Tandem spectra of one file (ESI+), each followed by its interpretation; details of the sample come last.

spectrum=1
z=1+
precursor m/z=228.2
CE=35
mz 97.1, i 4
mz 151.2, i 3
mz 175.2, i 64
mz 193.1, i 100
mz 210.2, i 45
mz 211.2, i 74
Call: Ion formula C13H26NO2+; adduct and structure open. A better scan would help confirm this. Eluted at 1976 s.

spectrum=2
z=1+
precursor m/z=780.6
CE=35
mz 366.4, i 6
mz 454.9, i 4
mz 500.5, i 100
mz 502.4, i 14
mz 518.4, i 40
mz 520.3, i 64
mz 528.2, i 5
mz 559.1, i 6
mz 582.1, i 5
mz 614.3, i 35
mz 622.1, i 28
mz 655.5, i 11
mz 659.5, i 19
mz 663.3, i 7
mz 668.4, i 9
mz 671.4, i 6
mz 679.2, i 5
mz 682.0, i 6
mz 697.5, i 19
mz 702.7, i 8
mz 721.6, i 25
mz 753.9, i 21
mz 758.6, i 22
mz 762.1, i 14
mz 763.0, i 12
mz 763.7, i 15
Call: Tentative composition C42H80NNaO8P+. This ion alone may not settle the call. Eluted at 1880 s.

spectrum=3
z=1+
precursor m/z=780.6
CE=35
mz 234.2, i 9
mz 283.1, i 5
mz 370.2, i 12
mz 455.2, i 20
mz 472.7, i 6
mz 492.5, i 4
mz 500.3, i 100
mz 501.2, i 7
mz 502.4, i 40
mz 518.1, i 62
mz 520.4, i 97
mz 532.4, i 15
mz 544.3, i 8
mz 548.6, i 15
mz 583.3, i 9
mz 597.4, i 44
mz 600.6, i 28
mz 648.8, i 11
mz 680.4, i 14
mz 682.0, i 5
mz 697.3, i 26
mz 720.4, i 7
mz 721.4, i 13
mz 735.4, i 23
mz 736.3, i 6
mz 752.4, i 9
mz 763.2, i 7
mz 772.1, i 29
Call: Tentative composition C42H80NNaO8P+. This ion alone may not settle the call. Eluted at 1876 s.

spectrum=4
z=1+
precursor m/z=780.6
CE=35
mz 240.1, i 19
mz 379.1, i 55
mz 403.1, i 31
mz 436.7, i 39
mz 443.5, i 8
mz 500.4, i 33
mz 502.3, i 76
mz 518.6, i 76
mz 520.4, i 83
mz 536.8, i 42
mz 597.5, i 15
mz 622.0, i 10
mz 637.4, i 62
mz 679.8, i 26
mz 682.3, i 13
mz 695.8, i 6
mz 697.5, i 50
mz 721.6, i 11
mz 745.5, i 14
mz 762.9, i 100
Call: Tentative composition C42H80NNaO8P+. This ion alone may not settle the call. Eluted at 1884 s.

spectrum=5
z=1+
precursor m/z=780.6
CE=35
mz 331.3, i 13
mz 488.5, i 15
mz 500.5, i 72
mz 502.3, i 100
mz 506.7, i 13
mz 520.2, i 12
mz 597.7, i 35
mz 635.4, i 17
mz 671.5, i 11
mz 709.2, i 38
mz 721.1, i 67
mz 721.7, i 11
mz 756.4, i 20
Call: Tentative composition C42H80NNaO8P+. This ion alone may not settle the call. Eluted at 1977 s.

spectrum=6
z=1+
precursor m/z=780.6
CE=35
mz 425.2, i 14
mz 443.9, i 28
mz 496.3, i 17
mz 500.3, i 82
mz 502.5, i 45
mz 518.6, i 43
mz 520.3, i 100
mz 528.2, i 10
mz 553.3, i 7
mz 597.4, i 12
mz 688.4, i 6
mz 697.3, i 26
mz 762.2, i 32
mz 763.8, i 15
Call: Tentatively the lipid PC 36:4;O (C44H80NO9P, [M+H-H2O]+). Eluted at 1952 s.

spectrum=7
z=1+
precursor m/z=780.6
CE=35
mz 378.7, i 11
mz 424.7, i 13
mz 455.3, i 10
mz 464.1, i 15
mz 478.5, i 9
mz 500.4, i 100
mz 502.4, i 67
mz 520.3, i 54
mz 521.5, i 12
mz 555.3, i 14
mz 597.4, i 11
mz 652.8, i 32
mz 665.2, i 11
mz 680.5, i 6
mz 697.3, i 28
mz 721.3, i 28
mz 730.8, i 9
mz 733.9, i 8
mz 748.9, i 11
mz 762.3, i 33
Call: Tentative composition C42H80NNaO8P+. This ion alone may not settle the call. Eluted at 1882 s.

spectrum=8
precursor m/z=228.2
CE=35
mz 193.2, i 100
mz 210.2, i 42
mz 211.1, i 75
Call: Tentative composition C13H26NO2+. A better scan would help confirm this. Eluted at 1978 s.

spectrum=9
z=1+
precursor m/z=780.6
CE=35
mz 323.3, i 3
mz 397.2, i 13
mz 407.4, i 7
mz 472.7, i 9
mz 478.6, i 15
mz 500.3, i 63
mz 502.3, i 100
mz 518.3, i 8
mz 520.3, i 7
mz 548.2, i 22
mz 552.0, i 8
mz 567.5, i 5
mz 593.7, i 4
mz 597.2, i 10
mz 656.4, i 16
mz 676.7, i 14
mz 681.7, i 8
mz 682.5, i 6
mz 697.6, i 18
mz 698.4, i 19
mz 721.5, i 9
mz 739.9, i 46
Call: Tentative composition C42H80NNaO8P+. Eluted at 1978 s.

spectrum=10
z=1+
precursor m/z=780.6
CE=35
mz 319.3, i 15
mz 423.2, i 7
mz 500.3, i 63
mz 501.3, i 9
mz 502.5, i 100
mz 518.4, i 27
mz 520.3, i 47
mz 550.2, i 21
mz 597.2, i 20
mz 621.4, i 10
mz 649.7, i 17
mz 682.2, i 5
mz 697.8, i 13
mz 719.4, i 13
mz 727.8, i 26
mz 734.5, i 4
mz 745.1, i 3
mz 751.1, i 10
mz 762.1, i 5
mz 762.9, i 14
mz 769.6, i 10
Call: Probably PC 34:2, C42H80NO8P, as [M+Na]+. This ion alone may not settle the call. Confidence 0.83. Eluted at 1874 s.

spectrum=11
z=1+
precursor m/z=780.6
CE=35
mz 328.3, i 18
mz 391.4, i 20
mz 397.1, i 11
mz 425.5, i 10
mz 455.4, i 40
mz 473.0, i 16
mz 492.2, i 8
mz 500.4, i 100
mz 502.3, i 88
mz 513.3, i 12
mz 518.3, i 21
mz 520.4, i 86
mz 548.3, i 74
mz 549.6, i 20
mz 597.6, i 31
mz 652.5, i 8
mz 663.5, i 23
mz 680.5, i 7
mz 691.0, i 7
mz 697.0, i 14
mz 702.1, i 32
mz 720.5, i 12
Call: Tentative composition C42H80NNaO8P+. Eluted at 1975 s.

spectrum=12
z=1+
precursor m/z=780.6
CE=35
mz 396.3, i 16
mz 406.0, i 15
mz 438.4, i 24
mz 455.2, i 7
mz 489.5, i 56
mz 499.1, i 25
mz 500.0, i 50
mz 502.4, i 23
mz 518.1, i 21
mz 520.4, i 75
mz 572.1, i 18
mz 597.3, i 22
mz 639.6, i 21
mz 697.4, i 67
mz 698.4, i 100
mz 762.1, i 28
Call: Tentative composition C42H80NNaO8P+. This ion alone may not settle the call. Eluted at 1870 s.

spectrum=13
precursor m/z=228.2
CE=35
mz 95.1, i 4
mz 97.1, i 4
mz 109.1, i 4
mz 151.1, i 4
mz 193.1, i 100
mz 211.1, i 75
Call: Ion formula C13H26NO2+; adduct and structure open. A better scan would help confirm this. Eluted at 1973 s.

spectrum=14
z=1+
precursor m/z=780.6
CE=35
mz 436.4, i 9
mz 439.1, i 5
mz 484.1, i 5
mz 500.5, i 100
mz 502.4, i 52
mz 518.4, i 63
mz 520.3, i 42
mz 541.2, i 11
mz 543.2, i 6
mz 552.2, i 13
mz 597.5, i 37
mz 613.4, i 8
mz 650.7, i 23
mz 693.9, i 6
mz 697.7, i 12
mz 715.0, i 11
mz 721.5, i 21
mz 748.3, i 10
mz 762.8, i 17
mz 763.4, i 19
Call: Tentatively the lipid PC 36:5 (C44H79NO8P, [M]+). Confidence 0.61. Eluted at 1921 s.

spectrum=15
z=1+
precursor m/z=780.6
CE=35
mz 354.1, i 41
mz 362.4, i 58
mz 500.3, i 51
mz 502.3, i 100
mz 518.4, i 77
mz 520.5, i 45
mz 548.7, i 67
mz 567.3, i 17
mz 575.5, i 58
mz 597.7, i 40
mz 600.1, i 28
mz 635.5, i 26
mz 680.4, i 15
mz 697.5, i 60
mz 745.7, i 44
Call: Tentative composition C42H80NNaO8P+. Eluted at 1980 s.

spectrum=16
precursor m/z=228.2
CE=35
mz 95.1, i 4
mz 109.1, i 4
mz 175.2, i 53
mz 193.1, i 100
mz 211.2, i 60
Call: Ion formula C13H26NO2+; adduct and structure open. A better scan would help confirm this. Eluted at 1975 s.

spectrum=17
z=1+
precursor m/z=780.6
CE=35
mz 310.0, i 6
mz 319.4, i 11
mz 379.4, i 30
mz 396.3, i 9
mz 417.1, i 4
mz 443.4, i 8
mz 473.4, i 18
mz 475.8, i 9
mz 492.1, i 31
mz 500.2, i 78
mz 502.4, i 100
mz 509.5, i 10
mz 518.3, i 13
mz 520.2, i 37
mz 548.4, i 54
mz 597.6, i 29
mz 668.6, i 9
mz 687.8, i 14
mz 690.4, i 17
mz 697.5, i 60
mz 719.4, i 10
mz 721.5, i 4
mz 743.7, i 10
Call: Probably PC 34:2, C42H80NO8P, as [M+Na]+. This ion alone may not settle the call. Confidence 0.80. Eluted at 1873 s.

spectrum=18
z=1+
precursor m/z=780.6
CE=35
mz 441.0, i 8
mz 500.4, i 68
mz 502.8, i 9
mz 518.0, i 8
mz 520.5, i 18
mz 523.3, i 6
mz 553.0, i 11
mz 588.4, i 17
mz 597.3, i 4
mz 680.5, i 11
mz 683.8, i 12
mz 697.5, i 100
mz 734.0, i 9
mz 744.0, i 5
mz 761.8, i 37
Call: Tentative composition C42H80NNaO8P+. This ion alone may not settle the call. Eluted at 1886 s.

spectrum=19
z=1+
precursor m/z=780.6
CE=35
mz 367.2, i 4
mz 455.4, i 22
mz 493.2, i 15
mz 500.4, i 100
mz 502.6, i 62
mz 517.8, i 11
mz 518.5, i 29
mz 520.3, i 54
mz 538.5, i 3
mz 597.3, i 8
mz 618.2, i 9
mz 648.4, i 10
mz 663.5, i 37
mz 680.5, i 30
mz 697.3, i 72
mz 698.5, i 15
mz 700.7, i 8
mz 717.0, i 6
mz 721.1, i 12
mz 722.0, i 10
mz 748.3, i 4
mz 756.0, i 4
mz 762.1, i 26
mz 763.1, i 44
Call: Tentative composition C42H80NNaO8P+. This ion alone may not settle the call. Eluted at 1878 s.

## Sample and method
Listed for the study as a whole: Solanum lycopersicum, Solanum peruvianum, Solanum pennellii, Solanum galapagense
Acquired on: LTQ-FT (Thermo Fisher Scientific)
Sample metadata: cultivar: Furikoma; organism: Solanum lycopersicum; tissue: fruit
Dataset: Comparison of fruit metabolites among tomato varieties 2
